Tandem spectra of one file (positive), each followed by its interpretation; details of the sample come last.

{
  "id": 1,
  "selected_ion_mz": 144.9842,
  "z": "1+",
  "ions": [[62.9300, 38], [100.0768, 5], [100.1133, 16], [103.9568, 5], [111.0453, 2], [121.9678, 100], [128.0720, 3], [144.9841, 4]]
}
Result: Reads as inorganic or metal-containing ion. Confidence 0.80. RT = 461 s

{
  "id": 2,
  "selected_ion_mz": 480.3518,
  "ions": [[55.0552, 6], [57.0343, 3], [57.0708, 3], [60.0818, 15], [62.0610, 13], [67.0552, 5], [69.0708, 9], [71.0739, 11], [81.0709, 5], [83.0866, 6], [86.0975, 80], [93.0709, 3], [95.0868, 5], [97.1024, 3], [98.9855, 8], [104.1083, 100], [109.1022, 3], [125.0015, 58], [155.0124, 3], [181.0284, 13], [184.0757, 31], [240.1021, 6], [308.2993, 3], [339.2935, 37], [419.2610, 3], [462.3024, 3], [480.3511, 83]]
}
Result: By mass alone: 69.0708 C5H9+, 62.0610 C2H8NO+. RT = 469 s

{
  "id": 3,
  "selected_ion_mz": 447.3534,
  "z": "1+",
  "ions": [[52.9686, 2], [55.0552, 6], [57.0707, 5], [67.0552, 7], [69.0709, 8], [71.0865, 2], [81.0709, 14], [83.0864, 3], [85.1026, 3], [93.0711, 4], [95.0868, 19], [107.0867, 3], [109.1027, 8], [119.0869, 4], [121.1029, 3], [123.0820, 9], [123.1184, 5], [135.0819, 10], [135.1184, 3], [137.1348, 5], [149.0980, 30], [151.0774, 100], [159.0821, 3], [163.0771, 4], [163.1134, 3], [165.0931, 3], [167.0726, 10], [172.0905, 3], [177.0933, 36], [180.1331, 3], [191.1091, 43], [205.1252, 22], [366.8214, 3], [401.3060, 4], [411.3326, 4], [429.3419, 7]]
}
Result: By mass alone: 67.0552 C5H7+, 57.0707 C4H9+. RT = 468 s

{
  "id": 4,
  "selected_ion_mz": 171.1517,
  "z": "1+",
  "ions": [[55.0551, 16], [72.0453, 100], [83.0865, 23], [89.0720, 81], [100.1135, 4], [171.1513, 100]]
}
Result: By mass alone: 72.0453 C3H6NO+, 55.0551 C4H7+. RT = 466 s

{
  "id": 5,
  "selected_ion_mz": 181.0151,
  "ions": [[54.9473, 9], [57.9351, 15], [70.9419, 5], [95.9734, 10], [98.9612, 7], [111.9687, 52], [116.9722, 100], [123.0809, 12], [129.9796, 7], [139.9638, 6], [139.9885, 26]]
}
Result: Reads as inorganic or metal-containing ion. Confidence 0.80. RT = 474 s

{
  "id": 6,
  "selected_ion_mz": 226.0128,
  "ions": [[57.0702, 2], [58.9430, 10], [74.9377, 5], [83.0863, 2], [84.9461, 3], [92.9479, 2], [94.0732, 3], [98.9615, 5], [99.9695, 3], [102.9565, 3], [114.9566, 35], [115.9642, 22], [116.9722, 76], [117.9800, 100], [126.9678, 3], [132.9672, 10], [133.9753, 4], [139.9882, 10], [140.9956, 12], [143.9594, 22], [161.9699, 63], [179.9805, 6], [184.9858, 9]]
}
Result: Reads as inorganic or metal-containing ion. Confidence 0.80. RT = 473 s

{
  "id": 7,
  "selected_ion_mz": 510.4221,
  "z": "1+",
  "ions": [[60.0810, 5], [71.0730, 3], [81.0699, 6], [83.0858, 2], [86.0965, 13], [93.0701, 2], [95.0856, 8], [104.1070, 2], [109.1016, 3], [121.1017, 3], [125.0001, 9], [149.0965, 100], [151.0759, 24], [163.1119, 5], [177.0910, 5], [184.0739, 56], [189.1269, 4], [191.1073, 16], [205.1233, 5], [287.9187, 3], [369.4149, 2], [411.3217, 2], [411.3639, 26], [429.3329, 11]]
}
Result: By mass alone: 149.0965 C10H13O+, 95.0856 C7H11+, 86.0965 C5H12N+, 81.0699 C6H9+. RT = 471 s

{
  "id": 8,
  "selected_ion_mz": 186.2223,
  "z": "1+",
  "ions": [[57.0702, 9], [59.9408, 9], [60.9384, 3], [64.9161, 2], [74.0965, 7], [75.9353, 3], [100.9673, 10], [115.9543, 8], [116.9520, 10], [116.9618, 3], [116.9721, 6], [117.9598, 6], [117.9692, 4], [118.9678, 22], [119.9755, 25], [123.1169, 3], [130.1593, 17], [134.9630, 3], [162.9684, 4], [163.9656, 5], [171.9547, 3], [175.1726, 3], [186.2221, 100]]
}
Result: The ion is C12H28N+. RT = 474 s

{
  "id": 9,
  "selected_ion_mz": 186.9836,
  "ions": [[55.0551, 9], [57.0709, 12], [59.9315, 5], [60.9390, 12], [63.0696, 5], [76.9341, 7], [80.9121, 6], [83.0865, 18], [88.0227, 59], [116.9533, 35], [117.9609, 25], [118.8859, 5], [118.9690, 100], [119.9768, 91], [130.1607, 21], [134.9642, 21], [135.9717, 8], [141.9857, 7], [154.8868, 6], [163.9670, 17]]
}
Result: Reads as inorganic or metal-containing ion. Confidence 0.80. RT = 470 s

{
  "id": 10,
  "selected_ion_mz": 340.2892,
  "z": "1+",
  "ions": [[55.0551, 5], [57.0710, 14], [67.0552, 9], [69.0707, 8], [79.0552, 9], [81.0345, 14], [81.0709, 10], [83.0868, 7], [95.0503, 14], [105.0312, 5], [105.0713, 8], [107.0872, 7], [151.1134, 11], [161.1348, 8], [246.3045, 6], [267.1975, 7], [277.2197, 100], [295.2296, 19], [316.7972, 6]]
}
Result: Mass differences fit C2H7N to 295.2296. By mass alone: 69.0707 C5H9+. RT = 462 s

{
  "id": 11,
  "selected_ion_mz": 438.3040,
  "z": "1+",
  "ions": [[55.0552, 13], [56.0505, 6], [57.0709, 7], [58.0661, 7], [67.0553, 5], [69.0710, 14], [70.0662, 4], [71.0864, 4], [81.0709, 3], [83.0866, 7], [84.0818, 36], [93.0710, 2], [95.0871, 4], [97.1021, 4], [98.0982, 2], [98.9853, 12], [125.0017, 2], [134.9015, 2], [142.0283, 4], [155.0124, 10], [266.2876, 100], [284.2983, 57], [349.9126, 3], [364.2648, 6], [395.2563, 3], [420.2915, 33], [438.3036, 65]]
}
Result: Mass differences fit H2O to 420.2915. By mass alone: 55.0552 C4H7+. RT = 468 s

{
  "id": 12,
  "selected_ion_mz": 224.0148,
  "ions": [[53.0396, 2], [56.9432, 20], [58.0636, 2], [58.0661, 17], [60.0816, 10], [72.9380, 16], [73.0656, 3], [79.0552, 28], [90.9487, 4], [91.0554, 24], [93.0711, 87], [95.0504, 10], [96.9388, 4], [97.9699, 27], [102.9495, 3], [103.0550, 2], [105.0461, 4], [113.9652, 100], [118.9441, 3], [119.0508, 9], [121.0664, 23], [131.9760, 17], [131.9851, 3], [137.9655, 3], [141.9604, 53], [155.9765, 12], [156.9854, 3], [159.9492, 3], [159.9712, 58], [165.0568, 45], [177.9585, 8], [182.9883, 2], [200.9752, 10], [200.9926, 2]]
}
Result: Unassigned. RT = 470 s

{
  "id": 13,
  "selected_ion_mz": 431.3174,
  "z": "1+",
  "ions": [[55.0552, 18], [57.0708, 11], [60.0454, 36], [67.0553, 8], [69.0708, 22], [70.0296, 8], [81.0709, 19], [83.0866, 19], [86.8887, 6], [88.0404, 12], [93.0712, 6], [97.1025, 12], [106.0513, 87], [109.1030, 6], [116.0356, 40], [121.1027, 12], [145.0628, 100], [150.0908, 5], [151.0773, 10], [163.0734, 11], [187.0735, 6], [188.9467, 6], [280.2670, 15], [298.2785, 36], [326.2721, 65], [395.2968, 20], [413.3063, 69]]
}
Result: Mass differences fit H2O to 413.3063, 2 H2O to 395.2968. By mass alone: 70.0296 C3H4NO+, 57.0708 C4H9+. RT = 462 s

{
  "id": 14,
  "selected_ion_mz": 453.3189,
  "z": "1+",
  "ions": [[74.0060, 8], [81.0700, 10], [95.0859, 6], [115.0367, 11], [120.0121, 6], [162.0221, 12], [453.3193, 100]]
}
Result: The ion is C24H46NaO6+. Another ion of the same compound would help confirm this. Confidence 0.94. RT = 475 s.
Fragment ions: 81.0700 C6H9+ | 95.0859 C7H11+ | 115.0367 C3H8NaO3+ | 453.3193 precursor

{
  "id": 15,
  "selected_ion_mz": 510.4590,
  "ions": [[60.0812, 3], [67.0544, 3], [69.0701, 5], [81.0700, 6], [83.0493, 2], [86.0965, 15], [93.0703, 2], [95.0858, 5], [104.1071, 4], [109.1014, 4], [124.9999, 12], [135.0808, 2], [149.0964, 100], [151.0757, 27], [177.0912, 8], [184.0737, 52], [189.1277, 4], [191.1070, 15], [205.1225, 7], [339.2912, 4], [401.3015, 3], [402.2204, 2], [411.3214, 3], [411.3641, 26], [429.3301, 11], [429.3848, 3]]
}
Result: By mass alone: 149.0964 C10H13O+, 86.0965 C5H12N+, 81.0700 C6H9+, 69.0701 C5H9+. RT = 471 s

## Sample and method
Sample origin: Mus musculus
Mass spectrometer: Q Exactive
Data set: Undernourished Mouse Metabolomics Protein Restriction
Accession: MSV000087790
